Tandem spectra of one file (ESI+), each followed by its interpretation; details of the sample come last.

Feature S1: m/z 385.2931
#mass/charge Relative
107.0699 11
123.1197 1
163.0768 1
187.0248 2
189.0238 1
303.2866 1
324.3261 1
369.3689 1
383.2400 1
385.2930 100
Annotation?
[M+Na]+ of C20H42O5; a weak lead is 3,6,9,12-Tetraoxatetracosan-1-ol, CCCCCCCCCCCCOCCOCCOCCOCCO or something close to it. Likely class: Organooxygen compounds. This ion alone may not settle the call. Observed at 6.7 min.
Fragment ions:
- 107.0699 C4H11O3+
- 385.2930 C20H42NaO5+ (precursor)

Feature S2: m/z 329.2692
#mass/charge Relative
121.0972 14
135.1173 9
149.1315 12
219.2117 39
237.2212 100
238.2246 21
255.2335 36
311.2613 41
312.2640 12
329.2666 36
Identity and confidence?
Likely the lipid MG 16:1 (C19H36O4, [M+H]+). Observed at 6.8 min.
Fragment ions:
- 135.1173 C10H15+
- 219.2117 C16H27+
- 237.2212 C16H29O+ (C3H8O3 lost)
- 255.2335 C16H31O2+ (C3H6O2 lost)
- 311.2613 C19H35O3+ (H2O lost)
- 329.2666 C19H37O4+ (precursor)

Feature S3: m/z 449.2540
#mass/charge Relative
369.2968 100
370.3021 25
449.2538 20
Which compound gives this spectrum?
Likely 2-[2-(2-tetradecoxyethoxy)ethoxy]ethyl hydrogen sulfate, CCCCCCCCCCCCCCOCCOCCOCCOS(=O)(=O)O or a close isomer (C20H42O7S, [M+Na]+). Likely class: Organic sulfuric acids and derivatives. Observed at 6.8 min.
Ranked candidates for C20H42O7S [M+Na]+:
- 2-[2-(2-tetradecoxyethoxy)ethoxy]ethyl hydrogen sulfate, CCCCCCCCCCCCCCOCCOCCOCCOS(=O)(=O)O, p=0.79
- something else, p=0.21
Fragment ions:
- 369.2968 C20H42NaO4+ (SO3 lost)
- 449.2538 C20H42NaO7S+ (precursor)

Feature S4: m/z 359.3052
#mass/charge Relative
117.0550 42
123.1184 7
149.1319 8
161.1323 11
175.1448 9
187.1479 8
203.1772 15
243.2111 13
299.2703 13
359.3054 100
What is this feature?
Best ion formula, uncertain: C23H39N2O+. A better scan would help confirm this. Observed at 6.8 min.

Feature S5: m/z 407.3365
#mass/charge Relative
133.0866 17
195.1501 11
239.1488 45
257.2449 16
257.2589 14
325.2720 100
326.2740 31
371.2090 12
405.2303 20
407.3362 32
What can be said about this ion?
Likely Laureth-5, CCCCCCCCCCCCOCCOCCOCCOCCOCCO or a close isomer (C22H46O6, [M+H]+). A better scan would help confirm this. Observed at 6.7 min.
Ranked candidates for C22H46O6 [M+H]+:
- Laureth-5, CCCCCCCCCCCCOCCOCCOCCOCCOCCO, p=0.38
- something else, p=0.62
Fragment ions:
- 239.1488 C10H23O6+
- 325.2720 C20H37O3+ (C2H10O3 lost)
- 407.3362 C22H47O6+ (precursor)

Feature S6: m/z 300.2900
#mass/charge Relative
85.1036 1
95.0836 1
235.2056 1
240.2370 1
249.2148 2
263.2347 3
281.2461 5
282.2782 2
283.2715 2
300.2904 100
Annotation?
Best ion formula, uncertain: C18H38NO2+. Observed at 6.8 min.

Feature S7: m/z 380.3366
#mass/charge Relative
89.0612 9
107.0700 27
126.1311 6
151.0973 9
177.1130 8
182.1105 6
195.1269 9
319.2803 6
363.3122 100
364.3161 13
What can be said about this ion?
Likely 3,6,9,12-Tetraoxatetracosan-1-ol, CCCCCCCCCCCCOCCOCCOCCOCCO or a close isomer (C20H42O5, [M+NH4]+). Observed at 6.7 min.
Ranked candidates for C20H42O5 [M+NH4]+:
- 3,6,9,12-Tetraoxatetracosan-1-ol, CCCCCCCCCCCCOCCOCCOCCOCCO, p=0.79
- something else, p=0.21
Fragment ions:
- 107.0700 C4H11O3+
- 151.0973 C6H15O4+
- 363.3122 C20H43O5+ (NH3 lost)

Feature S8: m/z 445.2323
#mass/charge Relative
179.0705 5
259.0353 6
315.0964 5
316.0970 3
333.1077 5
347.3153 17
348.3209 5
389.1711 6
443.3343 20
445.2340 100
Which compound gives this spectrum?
Best ion formula, uncertain: C20H39NaO7P+. A better scan would help confirm this. Observed at 6.8 min.

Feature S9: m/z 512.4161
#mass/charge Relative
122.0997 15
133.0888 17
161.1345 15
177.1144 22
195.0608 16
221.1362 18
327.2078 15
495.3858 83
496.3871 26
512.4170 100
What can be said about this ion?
Best ion formula, uncertain: C26H58NO8+. Observed at 6.7 min.

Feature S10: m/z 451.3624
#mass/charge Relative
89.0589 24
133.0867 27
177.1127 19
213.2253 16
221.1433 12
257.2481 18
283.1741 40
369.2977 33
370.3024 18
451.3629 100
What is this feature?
Likely formula C24H50O7 ([M+H]+, ion C24H51O7+). A better scan would help confirm this. Observed at 6.7 min.
Ranked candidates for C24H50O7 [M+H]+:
- Hexaethylene glycol monododecyl ether, CCCCCCCCCCCCOCCOCCOCCOCCOCCOCCO, p=0.30
- CCCCCCCCOCCOCCOCCOCCOCCOCCCCCCO, p=0.07
- CCCCCCCOCCOCCOCCOCCOCCOCCOCCCCC, p=0.04
- CCCCCCCC(CCCC)OCCOCCOCCOCCOCCOCCO, p=0.04
- CCCCCCOCCOCCOCCOCCOCCOCCOCCCCCC, p=0.03
- something else, p=0.52
Fragment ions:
- 257.2481 C16H33O2+
- 283.1741 C12H27O7+
- 451.3629 C24H51O7+ (precursor)

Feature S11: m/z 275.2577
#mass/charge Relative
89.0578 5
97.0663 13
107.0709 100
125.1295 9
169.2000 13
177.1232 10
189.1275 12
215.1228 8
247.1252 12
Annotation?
[M+H]+ of C16H34O3; a weak lead is 2-(2-dodecoxyethoxy)ethanol, CCCCCCCCCCCCOCCOCCO or something close to it. A better scan would help confirm this. Observed at 6.7 min.
Ranked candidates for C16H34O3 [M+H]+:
- 2-(2-dodecoxyethoxy)ethanol, CCCCCCCCCCCCOCCOCCO, p=0.62
- something else, p=0.38
Fragment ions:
- 97.0663 C6H9O+
- 107.0709 C4H11O3+

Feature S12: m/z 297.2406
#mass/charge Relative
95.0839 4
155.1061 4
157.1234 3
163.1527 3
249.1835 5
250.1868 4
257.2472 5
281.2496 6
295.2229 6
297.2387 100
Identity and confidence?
Unknown. Observed at 6.7 min.

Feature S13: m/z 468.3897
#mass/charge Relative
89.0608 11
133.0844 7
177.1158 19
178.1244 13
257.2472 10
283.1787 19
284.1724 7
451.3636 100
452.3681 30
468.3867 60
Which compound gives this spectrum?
[M+NH4]+ of C24H50O7; a weak lead is Hexaethylene glycol monododecyl ether, CCCCCCCCCCCCOCCOCCOCCOCCOCCOCCO or something close to it. Observed at 6.7 min.
Ranked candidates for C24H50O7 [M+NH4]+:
- Hexaethylene glycol monododecyl ether, CCCCCCCCCCCCOCCOCCOCCOCCOCCOCCO, p=0.66
- something else, p=0.34
Fragment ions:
- 178.1244 C11H16NO+
- 257.2472 C16H33O2+
- 284.1724 C11H26NO7+
- 451.3636 C24H51O7+ (NH3 lost)
- 468.3867 C24H54NO7+ (precursor)

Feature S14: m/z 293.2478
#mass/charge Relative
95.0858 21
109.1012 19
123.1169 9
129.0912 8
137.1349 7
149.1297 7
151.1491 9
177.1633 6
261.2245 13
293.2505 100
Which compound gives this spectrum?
The ion is C19H33O2+. Observed at 6.8 min.

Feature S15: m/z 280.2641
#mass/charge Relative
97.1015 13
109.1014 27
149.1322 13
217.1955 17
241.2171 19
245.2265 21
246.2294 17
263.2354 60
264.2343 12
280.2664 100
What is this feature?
Best ion formula, uncertain: C18H34NO+. Observed at 6.8 min.

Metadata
Organism or sample type: Homo sapiens
Mass spectrometer: maXis
Preparation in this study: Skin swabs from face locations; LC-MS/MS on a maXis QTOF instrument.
This injection: time: day 1, 8 hours after first use; material: facial skin swab; treatment: Colgate facial cleanser
Project: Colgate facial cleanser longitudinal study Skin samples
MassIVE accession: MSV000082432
